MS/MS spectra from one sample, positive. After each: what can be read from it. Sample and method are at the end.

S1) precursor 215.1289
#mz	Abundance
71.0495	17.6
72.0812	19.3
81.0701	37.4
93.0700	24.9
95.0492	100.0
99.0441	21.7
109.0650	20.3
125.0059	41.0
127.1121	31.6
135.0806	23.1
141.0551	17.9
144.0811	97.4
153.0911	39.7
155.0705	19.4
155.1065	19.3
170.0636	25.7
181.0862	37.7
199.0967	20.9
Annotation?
Fragments with one fitting formula: 155.1065 C9H15O2+, 155.0705 C8H11O3+, 153.0911 C9H13O2+, 144.0811 C10H10N+, 141.0551 C7H9O3+, 127.1121 C8H15O+, 109.0650 C7H9O+, 99.0441 C5H7O2+, 95.0492 C6H7O+, 93.0700 C7H9+, 81.0701 C6H9+, 72.0812 C4H10N+, 71.0495 C4H7O+. No confident formula. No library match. Retention time: 123 s.

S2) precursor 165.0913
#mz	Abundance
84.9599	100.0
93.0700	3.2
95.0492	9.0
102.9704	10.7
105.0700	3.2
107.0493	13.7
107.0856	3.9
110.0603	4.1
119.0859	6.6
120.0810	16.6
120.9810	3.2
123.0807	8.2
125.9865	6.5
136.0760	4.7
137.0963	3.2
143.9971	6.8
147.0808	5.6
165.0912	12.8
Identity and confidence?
Fragments with one fitting formula: 123.0807 C8H11O+, 120.0810 C8H10N+, 119.0859 C9H11+, 107.0493 C7H7O+, 95.0492 C6H7O+. Commonly read as 120.0810 (phenylalanine immonium), though other structures fit. No confident formula. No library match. Retention time: 155 s.

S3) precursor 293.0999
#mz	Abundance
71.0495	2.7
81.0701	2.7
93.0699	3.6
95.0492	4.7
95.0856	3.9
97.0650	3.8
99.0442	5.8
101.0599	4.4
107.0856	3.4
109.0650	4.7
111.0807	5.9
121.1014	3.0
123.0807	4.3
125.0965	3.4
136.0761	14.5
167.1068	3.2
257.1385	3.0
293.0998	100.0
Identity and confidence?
Fragments with one fitting formula: 136.0761 C8H10NO+, 125.0965 C8H13O+, 123.0807 C8H11O+, 121.1014 C9H13+, 111.0807 C7H11O+, 109.0650 C7H9O+, 107.0856 C8H11+, 101.0599 C5H9O2+, 99.0442 C5H7O2+, 97.0650 C6H9O+, 95.0856 C7H11+, 95.0492 C6H7O+, 93.0699 C7H9+, 81.0701 C6H9+, 71.0495 C4H7O+. Commonly read as 136.0761 (tyrosine immonium), though other structures fit. No confident formula. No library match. Retention time: 149 s.

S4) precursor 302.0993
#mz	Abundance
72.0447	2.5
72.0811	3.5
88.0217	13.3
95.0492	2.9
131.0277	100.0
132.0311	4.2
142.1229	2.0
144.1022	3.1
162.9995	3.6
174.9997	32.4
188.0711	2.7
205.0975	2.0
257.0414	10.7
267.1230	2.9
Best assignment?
Likely formula C12H19N3O2S2 ([M+H]+, ion C12H20N3O2S2+). Retention time: 144 s.
Peak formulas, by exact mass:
88.0217 = C3H6NS+
131.0277 = C4H7N2OS+ (loss of C8H13NOS)
174.9997 = C5H7N2OS2+ (loss of C7H13NO)
257.0414 = C10H13N2O2S2+ (loss of C2H7N)

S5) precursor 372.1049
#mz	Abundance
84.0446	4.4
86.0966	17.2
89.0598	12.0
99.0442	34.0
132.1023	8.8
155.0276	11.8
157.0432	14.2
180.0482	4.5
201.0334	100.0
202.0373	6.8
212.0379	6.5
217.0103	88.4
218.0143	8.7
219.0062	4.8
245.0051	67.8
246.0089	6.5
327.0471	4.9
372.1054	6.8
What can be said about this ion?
Fragments with one fitting formula: 132.1023 C6H14NO2+, 99.0442 C5H7O2+, 89.0598 C4H9O2+, 86.0966 C5H12N+. Commonly read as 86.0966 (leucine or isoleucine immonium), though other structures fit. Ranked ion formulas (unconfirmed): C15H22N3O4S2+ 0.47. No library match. Retention time: 145 s.

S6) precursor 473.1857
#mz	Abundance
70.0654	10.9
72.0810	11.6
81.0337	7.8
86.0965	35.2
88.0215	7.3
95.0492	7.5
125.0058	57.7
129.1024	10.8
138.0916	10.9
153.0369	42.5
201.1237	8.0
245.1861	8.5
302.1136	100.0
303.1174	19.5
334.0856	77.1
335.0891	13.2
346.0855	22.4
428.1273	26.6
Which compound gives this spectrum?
Likely formula C23H28N4O5S ([M+H]+, ion C23H29N4O5S+). Retention time: 130 s.
Peak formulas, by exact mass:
70.0654 = C4H8N+
72.0810 = C4H10N+
81.0337 = C5H5O+
86.0965 = C5H12N+
88.0215 = C3H6NS+
95.0492 = C6H7O+
125.0058 = C6H5OS+
129.1024 = C6H13N2O+
138.0916 = C8H12NO+
153.0369 = C8H9OS+
201.1237 = C9H17N2O3+
302.1136 = C15H16N3O4+ (loss of C8H13NOS)
334.0856 = C15H16N3O4S+ (loss of C8H13NO)
346.0855 = C16H16N3O4S+ (loss of C7H13NO)
428.1273 = C21H22N3O5S+ (loss of C2H7N)

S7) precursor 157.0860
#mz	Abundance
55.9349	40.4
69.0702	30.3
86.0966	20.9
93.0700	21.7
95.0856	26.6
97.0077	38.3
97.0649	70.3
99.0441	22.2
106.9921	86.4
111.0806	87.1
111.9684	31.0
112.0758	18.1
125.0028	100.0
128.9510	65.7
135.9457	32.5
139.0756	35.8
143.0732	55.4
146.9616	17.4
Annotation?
Mass differences fit H2O to 139.0756, CH2O2 to 111.0806, C2H4O2 to 97.0649, CH2O2 + H2O to 93.0700. Fragments with one fitting formula: 139.0756 C8H11O2+, 112.0758 C6H10NO+, 111.0806 C7H11O+, 99.0441 C5H7O2+, 97.0649 C6H9O+, 95.0856 C7H11+, 93.0700 C7H9+, 69.0702 C5H9+. No confident formula. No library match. Retention time: 142 s.

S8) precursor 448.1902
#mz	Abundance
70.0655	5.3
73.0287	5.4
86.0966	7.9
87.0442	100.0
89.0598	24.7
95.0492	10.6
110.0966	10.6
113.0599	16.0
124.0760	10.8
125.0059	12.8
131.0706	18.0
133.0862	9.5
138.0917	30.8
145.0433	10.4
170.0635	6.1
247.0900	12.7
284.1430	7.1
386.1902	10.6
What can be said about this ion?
Ranked ion formulas (unconfirmed): C22H30N3O5S+ 0.77. The first would be C22H29N3O5S as [M+H]+. Under C22H30N3O5S+: peaks explained: 386.1902 C21H28N3O2S+, 247.0900 C13H15N2OS+, 170.0635 C8H12NOS+, 145.0433 C5H9N2OS+, 138.0917 C8H12NO+, 131.0706 C6H11O3+, 125.0059 C6H5OS+, 124.0760 C7H10NO+, 113.0599 C6H9O2+, 110.0966 C7H12N+, 95.0492 C6H7O+, 87.0442 C4H7O2+, 86.0966 C5H12N+, 73.0287 C3H5O2+, 70.0655 C4H8N+. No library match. Retention time: 144 s.

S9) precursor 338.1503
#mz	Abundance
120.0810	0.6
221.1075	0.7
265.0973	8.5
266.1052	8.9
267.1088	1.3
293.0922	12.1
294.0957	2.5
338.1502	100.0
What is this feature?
Likely Zolpidem carboxylic acid, Cc1ccc2nc(-c3ccc(C(=O)O)cc3)c(CC(=O)N(C)C)n2c1 (C19H19N3O3, [M+H]+). Retention time: 152 s.
Structure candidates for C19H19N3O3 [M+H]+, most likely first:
Zolpidem carboxylic acid, Cc1ccc2nc(-c3ccc(C(=O)O)cc3)c(CC(=O)N(C)C)n2c1, p=86%
Cc1ccc(-c2nc3ccc(C(=O)O)cn3c2CC(=O)N(C)C)cc1, p=9%
something else, p=5%
Peak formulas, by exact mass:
120.0810 = C8H10N+
221.1075 = C15H13N2+ (loss of C4H7NO3)
265.0973 = C16H13N2O2+ (loss of C3H7NO)
266.1052 = C16H14N2O2+•
293.0922 = C17H13N2O3+ (loss of C2H7N)
338.1502 = C19H20N3O3+ (precursor)

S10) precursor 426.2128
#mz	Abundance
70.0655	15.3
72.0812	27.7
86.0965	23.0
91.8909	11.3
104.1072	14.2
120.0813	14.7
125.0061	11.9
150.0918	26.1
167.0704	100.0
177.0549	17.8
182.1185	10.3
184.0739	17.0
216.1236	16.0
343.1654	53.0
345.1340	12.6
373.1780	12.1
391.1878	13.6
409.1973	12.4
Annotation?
Ion formula probably C21H32NO8+. A better scan would help confirm this. Retention time: 121 s.
Peak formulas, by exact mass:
70.0655 = C4H8N+
72.0812 = C4H10N+
86.0965 = C5H12N+
104.1072 = C5H14NO+
120.0813 = C8H10N+
150.0918 = C9H12NO+
167.0704 = C9H11O3+
177.0549 = C10H9O3+
182.1185 = C10H16NO2+
184.0739 = C9H12O4+•
216.1236 = C10H18NO4+
345.1340 = C19H21O6+ (loss of C2H11NO2)

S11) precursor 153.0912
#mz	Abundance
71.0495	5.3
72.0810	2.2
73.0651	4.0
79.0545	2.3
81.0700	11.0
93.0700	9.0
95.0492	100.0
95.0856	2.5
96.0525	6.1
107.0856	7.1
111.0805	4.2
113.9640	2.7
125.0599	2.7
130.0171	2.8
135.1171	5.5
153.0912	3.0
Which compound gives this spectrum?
Composition C9H13O2+; not identified further. A better scan would help confirm this. Retention time: 128 s.
Peak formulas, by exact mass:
71.0495 = C4H7O+ (loss of C5H6O)
81.0700 = C6H9+ (loss of C3H4O2)
93.0700 = C7H9+ (loss of C2H4O2)
95.0492 = C6H7O+ (loss of C3H6O)
107.0856 = C8H11+ (loss of CH2O2)
111.0805 = C7H11O+ (loss of C2H2O)
153.0912 = C9H13O2+ (precursor)

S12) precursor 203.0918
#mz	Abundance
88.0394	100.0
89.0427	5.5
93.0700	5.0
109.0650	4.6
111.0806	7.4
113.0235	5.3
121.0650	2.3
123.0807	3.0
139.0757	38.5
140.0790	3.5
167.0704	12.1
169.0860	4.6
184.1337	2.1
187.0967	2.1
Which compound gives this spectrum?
Ion formula probably C9H15O5+. Some main peaks are unassigned, so the spectrum may be mixed. Retention time: 126 s.

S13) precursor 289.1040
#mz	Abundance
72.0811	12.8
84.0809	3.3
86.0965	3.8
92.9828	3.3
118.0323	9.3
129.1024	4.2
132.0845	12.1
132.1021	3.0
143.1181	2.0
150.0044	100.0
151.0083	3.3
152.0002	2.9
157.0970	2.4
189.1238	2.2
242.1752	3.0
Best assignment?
Fragments with one fitting formula: 72.0811 C4H10N+. Ranked ion formulas (unconfirmed): C12H21N2O2S2+ 0.45. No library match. Retention time: 136 s.

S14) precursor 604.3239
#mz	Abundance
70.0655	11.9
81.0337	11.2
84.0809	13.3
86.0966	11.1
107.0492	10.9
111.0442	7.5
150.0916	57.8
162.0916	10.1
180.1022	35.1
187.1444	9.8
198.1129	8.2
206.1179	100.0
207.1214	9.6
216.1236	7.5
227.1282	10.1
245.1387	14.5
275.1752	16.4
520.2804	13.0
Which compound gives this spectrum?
Ion formula probably C31H46N3O9+. Retention time: 157 s.
Structure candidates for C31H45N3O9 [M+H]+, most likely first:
O=C(CCc1ccc(O)cc1)NCCCN(CCCCNCC(=O)C(O)C(O)C(O)CO)C(=O)CCc1ccc(O)cc1 (in silico), p=14%
something else, p=86%
Peak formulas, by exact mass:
70.0655 = C4H8N+
81.0337 = C5H5O+
84.0809 = C5H10N+
86.0966 = C5H12N+
107.0492 = C7H7O+
111.0442 = C6H7O2+
150.0916 = C9H12NO+
162.0916 = C10H12NO+
180.1022 = C10H14NO2+
187.1444 = C9H19N2O2+
198.1129 = C10H16NO3+
206.1179 = C12H16NO2+
216.1236 = C10H18NO4+
227.1282 = C12H19O4+
245.1387 = C12H21O5+
275.1752 = C16H23N2O2+
520.2804 = C30H38N3O5+ (loss of CH8O4)

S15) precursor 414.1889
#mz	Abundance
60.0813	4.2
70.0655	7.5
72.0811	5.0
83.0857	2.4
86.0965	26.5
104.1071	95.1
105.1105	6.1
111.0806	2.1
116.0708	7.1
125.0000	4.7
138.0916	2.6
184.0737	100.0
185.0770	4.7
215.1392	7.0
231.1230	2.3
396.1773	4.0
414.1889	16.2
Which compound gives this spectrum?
A weak lead: LPC 8:1;O2, C16H32NO9P, [M+H]+. Retention time: 135 s.
Peak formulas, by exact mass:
60.0813 = C3H10N+
70.0655 = C4H8N+
72.0811 = C4H10N+
86.0965 = C5H12N+
104.1071 = C5H14NO+
116.0708 = C5H10NO2+
125.0000 = C2H6O4P+
184.0737 = C5H15NO4P+
414.1889 = C16H33NO9P+ (precursor)

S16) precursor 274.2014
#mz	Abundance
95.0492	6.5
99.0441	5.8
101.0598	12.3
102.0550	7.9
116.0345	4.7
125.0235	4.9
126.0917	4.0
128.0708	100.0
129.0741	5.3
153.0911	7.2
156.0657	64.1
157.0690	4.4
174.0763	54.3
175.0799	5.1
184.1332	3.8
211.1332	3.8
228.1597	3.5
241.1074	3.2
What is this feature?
Ion formula probably C14H28NO4+. A better scan would help confirm this. Retention time: 128 s.
Peak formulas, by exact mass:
95.0492 = C6H7O+ (loss of C8H21NO3)
99.0441 = C5H7O2+ (loss of C9H21NO2)
101.0598 = C5H9O2+ (loss of C9H19NO2)
102.0550 = C4H8NO2+ (loss of C10H20O2)
116.0345 = C4H6NO3+ (loss of C10H22O)
125.0235 = C6H5O3+ (loss of C8H23NO)
126.0917 = C7H12NO+ (loss of C7H16O3)
128.0708 = C6H10NO2+ (loss of C8H18O2)
174.0763 = C7H12NO4+ (loss of C7H16)

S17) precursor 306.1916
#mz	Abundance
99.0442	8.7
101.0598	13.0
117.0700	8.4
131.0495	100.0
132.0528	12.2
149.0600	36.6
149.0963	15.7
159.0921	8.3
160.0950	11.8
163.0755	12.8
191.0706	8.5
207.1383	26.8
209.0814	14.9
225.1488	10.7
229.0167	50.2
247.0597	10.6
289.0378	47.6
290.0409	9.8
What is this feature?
Likely formula C14H24O6 ([M+NH4]+, ion C14H28NO6+). A better scan would help confirm this. Retention time: 141 s.
Peak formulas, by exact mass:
99.0442 = C5H7O2+
101.0598 = C5H9O2+
117.0700 = C9H9+ (loss of C5H19NO6)
131.0495 = C9H7O+ (loss of C5H21NO5)
149.0600 = C9H9O2+ (loss of C5H19NO4)
149.0963 = C10H13O+ (loss of C4H15NO5)
163.0755 = C10H11O2+ (loss of C4H17NO4)
207.1383 = C13H19O2+ (loss of CH9NO4)
225.1488 = C13H21O3+ (loss of CH7NO3)

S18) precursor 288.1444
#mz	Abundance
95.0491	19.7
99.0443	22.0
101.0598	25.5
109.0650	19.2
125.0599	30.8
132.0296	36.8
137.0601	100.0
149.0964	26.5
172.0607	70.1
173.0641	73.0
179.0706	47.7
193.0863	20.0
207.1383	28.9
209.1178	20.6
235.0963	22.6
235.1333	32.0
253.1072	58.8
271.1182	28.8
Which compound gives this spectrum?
Ion formula probably C13H22NO6+. Retention time: 149 s.
Peak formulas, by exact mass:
95.0491 = C6H7O+ (loss of C7H15NO5)
99.0443 = C5H7O2+ (loss of C8H15NO4)
101.0598 = C5H9O2+ (loss of C8H13NO4)
109.0650 = C7H9O+ (loss of C6H13NO5)
125.0599 = C7H9O2+ (loss of C6H13NO4)
132.0296 = C4H6NO4+ (loss of C9H16O2)
137.0601 = C8H9O2+ (loss of C5H13NO4)
149.0964 = C10H13O+ (loss of C3H9NO5)
172.0607 = C7H10NO4+ (loss of C6H12O2)
179.0706 = C10H11O3+ (loss of C3H11NO3)
193.0863 = C11H13O3+ (loss of C2H9NO3)
209.1178 = C12H17O3+ (loss of CH5NO3)
235.0963 = C13H15O4+ (loss of 2 H2O + NH3)
253.1072 = C13H17O5+ (loss of H2O + NH3)
271.1182 = C13H19O6+ (loss of NH3)

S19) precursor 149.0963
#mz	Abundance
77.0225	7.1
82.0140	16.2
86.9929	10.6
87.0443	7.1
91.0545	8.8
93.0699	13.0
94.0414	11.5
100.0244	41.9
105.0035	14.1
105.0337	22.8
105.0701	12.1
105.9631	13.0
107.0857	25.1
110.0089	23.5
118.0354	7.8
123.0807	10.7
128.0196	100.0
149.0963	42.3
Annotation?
Ion formula probably C10H13O+. Some main peaks are unassigned, so the spectrum may be mixed. Retention time: 145 s.

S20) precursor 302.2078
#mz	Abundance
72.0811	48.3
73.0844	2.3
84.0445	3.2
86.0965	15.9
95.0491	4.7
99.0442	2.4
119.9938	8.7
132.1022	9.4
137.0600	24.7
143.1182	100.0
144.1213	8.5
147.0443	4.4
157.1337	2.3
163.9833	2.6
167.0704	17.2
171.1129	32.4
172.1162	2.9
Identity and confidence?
Likely formula C14H27N3O4 ([M+H]+, ion C14H28N3O4+). Retention time: 129 s.
Structure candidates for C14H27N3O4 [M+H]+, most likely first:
Ala-Val-Leu, CC(C)CC(NC(=O)C(NC(=O)C(C)N)C(C)C)C(=O)O, p=18%
Ala-Val-Ile, CCC(C)C(NC(=O)C(NC(=O)C(C)N)C(C)C)C(=O)O, p=9%
something else, p=73%
Peak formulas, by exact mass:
72.0811 = C4H10N+
86.0965 = C5H12N+
95.0491 = C6H7O+
132.1022 = C6H14NO2+ (loss of C8H14N2O2)
137.0600 = C8H9O2+ (loss of C6H19N3O2)
143.1182 = C7H15N2O+ (loss of C7H13NO3)
147.0443 = C9H7O2+ (loss of C5H21N3O2)
171.1129 = C8H15N2O2+ (loss of C6H13NO2)

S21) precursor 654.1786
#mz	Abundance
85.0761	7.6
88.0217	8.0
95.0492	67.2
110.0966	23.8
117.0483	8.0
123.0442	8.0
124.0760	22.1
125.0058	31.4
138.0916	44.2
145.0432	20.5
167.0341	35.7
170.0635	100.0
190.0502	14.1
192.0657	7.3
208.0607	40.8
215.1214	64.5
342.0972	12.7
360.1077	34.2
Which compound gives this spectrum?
Fragments with one fitting formula: 138.0916 C8H12NO+, 124.0760 C7H10NO+, 123.0442 C7H7O2+, 110.0966 C7H12N+, 95.0492 C6H7O+, 85.0761 C4H9N2+. No confident formula. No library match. Retention time: 138 s.

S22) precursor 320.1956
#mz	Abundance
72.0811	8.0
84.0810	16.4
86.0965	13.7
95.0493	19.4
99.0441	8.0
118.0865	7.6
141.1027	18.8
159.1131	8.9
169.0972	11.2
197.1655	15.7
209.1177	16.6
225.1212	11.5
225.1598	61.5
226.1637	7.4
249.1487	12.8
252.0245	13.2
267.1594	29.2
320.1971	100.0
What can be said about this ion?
Fragments with one fitting formula: 169.0972 C8H13N2O2+, 159.1131 C7H15N2O2+, 141.1027 C7H13N2O+, 118.0865 C5H12NO2+, 99.0441 C5H7O2+, 95.0493 C6H7O+, 86.0965 C5H12N+, 84.0810 C5H10N+, 72.0811 C4H10N+. Commonly read as 86.0965 (leucine or isoleucine immonium), 84.0810 (lysine or pipecolate immonium), though other structures fit. No confident formula. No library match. Retention time: 123 s.

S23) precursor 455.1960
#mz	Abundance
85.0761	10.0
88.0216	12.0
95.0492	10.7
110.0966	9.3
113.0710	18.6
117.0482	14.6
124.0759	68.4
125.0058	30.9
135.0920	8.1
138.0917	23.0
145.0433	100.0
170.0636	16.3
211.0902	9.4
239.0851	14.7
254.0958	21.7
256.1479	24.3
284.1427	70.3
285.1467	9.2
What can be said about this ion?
Fragments with one fitting formula: 138.0917 C8H12NO+, 135.0920 C8H11N2+, 124.0759 C7H10NO+, 113.0710 C5H9N2O+, 110.0966 C7H12N+, 95.0492 C6H7O+, 85.0761 C4H9N2+. Ranked ion formulas (unconfirmed): C20H31N4O6S+ 0.49. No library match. Retention time: 124 s.

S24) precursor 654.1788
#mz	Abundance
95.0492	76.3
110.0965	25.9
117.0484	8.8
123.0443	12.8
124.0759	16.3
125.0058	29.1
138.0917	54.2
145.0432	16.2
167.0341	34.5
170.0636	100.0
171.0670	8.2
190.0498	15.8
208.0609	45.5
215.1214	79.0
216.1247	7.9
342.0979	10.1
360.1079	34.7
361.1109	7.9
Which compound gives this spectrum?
Fragments with one fitting formula: 138.0917 C8H12NO+, 124.0759 C7H10NO+, 123.0443 C7H7O2+, 110.0965 C7H12N+, 95.0492 C6H7O+. No confident formula. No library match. Retention time: 115 s.

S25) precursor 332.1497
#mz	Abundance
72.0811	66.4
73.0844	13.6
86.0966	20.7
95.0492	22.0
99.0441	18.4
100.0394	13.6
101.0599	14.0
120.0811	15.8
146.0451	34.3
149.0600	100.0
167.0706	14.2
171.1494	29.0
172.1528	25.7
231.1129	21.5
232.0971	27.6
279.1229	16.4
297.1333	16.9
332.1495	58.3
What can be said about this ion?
Ion formula probably C18H22NO5+. Retention time: 147 s.
Peak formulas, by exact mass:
72.0811 = C4H10N+
86.0966 = C5H12N+
95.0492 = C6H7O+
99.0441 = C5H7O2+
100.0394 = C4H6NO2+
101.0599 = C5H9O2+
120.0811 = C8H10N+
146.0451 = C5H8NO4+ (loss of C13H14O)
149.0600 = C9H9O2+ (loss of C9H13NO3)
167.0706 = C9H11O3+ (loss of C9H11NO2)
232.0971 = C13H14NO3+ (loss of C5H8O2)
279.1229 = C15H19O5+ (loss of C3H3N)
332.1495 = C18H22NO5+ (precursor)

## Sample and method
Source: Homo sapiens
Instrument: Q Exactive
Study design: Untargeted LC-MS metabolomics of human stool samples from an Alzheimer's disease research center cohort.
Sample metadata: material: stool
Study: U19 Stanford ADRC Samples
MassIVE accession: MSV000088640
